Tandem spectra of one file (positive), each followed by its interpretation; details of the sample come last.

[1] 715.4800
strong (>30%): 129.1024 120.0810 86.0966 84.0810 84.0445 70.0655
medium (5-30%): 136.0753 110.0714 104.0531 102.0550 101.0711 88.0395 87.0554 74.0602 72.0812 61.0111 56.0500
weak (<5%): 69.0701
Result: Fragments with one fitting formula: 120.0810 C8H10N+, 110.0714 C5H8N3+, 102.0550 C4H8NO2+, 101.0711 C4H9N2O+, 88.0395 C3H6NO2+, 87.0554 C3H7N2O+, 86.0966 C5H12N+, 84.0810 C5H10N+, 84.0445 C4H6NO+, 74.0602 C3H8NO+, 72.0812 C4H10N+, 70.0655 C4H8N+, 56.0500 C3H6N+. No formula scored well. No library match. Retention 257 s.

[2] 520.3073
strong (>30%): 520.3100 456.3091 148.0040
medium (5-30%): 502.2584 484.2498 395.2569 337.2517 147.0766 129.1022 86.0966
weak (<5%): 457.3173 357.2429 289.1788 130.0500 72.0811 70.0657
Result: C27H47NNaO5S+; most likely C27H47NO5S as [M+Na]+. No structure assigned. Estimated probability 0.80. Retention 257 s.
Assigned peaks: 72.0811 = C4H10N+; 86.0966 = C5H12N+; 357.2429 = C18H38NaO3S+ (C9H9NO2 lost); 456.3091 = C26H43NNaO4+ (CH4OS lost); 520.3100 = C27H47NNaO5S+ (precursor)
Ranked candidates for C27H47NO5S [M+Na]+: CC1CCC2(C)C(C1)CC(O)C1C2CCC2(C)C(C(C)CCC(=O)NCCS(=O)(=O)O)CCC12, p=0.08; CC(CCC(=O)NCCS(=O)(=O)O)C1CCC2C1(C)CCC1C3(C)CCCCC3CC(O)C12C, p=0.07; COC1CCC2(C)C(CCC3C2CCC2(C)C(C(C)CCC(=O)NCCS(=O)(=O)O)CCC32)C1 (in silico), p=0.07; CC(CCCC(=O)NCCS(=O)(=O)O)C1CCC2C3CCC4CC(O)CCC4(C)C3CCC12C (in silico), p=0.04; CC(CC(C)C1CCC2C3CCC4CC(O)CCC4(C)C3CCC12C)C(=O)NCCS(=O)(=O)O, p=0.04; none of these, p=0.70

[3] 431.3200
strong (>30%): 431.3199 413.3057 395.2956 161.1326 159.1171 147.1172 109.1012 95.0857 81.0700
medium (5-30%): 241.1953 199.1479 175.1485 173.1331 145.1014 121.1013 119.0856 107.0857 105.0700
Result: Fragments with one fitting formula: 173.1331 C13H17+, 161.1326 C12H17+, 159.1171 C12H15+, 147.1172 C11H15+, 145.1014 C11H13+, 121.1013 C9H13+, 119.0856 C9H11+, 109.1012 C8H13+, 107.0857 C8H11+, 105.0700 C8H9+, 95.0857 C7H11+, 81.0700 C6H9+. No formula scored well. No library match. Retention 257 s.

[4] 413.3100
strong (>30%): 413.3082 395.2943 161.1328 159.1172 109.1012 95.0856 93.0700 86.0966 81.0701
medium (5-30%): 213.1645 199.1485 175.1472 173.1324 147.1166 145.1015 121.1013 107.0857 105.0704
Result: Fragments with one fitting formula: 173.1324 C13H17+, 161.1328 C12H17+, 159.1172 C12H15+, 147.1166 C11H15+, 145.1015 C11H13+, 121.1013 C9H13+, 109.1012 C8H13+, 107.0857 C8H11+, 105.0704 C8H9+, 95.0856 C7H11+, 93.0700 C7H9+, 86.0966 C5H12N+, 81.0701 C6H9+. No formula scored well. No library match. Retention 258 s.

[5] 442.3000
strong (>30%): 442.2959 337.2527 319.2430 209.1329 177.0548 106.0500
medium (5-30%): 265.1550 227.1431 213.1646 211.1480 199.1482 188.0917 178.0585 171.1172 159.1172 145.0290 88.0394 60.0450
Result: Tentative composition C20H44NO9+. The call may need more than this one scan. Estimated probability 0.50. Retention 258 s.
Assigned peaks: 145.0290 = C9H5O2+; 159.1172 = C12H15+; 171.1172 = C13H15+; 177.0548 = C10H9O3+; 188.0917 = C8H14NO4+; 199.1482 = C15H19+; 209.1329 = C16H17+; 211.1480 = C16H19+; 213.1646 = C16H21+; 227.1431 = C16H19O+

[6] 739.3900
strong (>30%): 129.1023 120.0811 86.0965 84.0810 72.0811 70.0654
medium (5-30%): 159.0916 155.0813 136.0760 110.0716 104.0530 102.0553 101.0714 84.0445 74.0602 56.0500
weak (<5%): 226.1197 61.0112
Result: Fragments with one fitting formula: 159.0916 C10H11N2+, 136.0760 C8H10NO+, 120.0811 C8H10N+, 110.0716 C5H8N3+, 102.0553 C4H8NO2+, 101.0714 C4H9N2O+, 86.0965 C5H12N+, 84.0810 C5H10N+, 84.0445 C4H6NO+, 74.0602 C3H8NO+, 72.0811 C4H10N+, 70.0654 C4H8N+, 56.0500 C3H6N+. No formula scored well. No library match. Retention 260 s.

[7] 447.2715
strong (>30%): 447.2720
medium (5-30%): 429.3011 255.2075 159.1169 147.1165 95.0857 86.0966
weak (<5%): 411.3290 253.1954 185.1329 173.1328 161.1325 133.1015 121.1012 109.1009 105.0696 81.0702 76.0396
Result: Fragments with one fitting formula: 173.1328 C13H17+, 161.1325 C12H17+, 159.1169 C12H15+, 147.1165 C11H15+, 133.1015 C10H13+, 121.1012 C9H13+, 109.1009 C8H13+, 105.0696 C8H9+, 95.0857 C7H11+, 86.0966 C5H12N+, 81.0702 C6H9+, 76.0396 C2H6NO2+. No formula scored well. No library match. Retention 261 s.

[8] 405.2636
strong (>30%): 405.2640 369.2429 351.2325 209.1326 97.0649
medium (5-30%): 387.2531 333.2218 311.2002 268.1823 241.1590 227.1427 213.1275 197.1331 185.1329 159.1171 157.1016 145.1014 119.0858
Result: Tentatively 7alpha,12alpha-dihydroxy-3-oxochol-4-en-24-oate, CC(CCC(=O)O)C1CCC2C3C(O)CC4=CC(=O)CCC4(C)C3CC(O)C12C or a related isomer (C24H36O5, [M+H]+). Likely class: Steroids and steroid derivatives. Estimated probability 0.51. Retention 263 s.
Assigned peaks: 97.0649 = C6H9O+; 119.0858 = C9H11+; 145.1014 = C11H13+; 157.1016 = C12H13+; 159.1171 = C12H15+; 185.1329 = C14H17+; 197.1331 = C15H17+; 209.1326 = C16H17+ (C8H20O5 lost); 213.1275 = C15H17O+ (C9H20O4 lost); 227.1427 = C16H19O+ (C8H18O4 lost); 241.1590 = C17H21O+ (C7H16O4 lost); 268.1823 = C19H24O+•; 311.2002 = C21H27O2+ (C3H10O3 lost); 333.2218 = C24H29O+ (H8O4 lost); 351.2325 = C24H31O2+ (3 H2O lost); 369.2429 = C24H33O3+ (2 H2O lost); 387.2531 = C24H35O4+ (H2O lost); 405.2640 = C24H37O5+ (precursor)
Ranked candidates for C24H36O5 [M+H]+: 7alpha,12alpha-dihydroxy-3-oxochol-4-en-24-oate, CC(CCC(=O)O)C1CCC2C3C(O)CC4=CC(=O)CCC4(C)C3CC(O)C12C, p=0.36; 3alpha,12alpha-Dihydroxy-6-oxo-5beta-chol-7-en-24-oic Acid, CC(CCC(=O)O)C1CCC2C3=CC(=O)C4CC(O)CCC4(C)C3CC(O)C21C, p=0.12; none of these, p=0.52

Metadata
Species: Mus musculus
Instrument: Q Exactive
Study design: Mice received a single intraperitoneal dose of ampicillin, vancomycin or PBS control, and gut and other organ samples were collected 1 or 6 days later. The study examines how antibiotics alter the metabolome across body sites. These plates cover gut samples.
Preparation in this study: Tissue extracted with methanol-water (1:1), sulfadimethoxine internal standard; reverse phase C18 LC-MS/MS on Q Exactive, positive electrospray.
Material: jejunum
Extract: methanol-water (1:1)
Method: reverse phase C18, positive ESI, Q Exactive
Dataset: ABX 3D Mouse Plates 1-16
Keywords: 3DMouse
Repository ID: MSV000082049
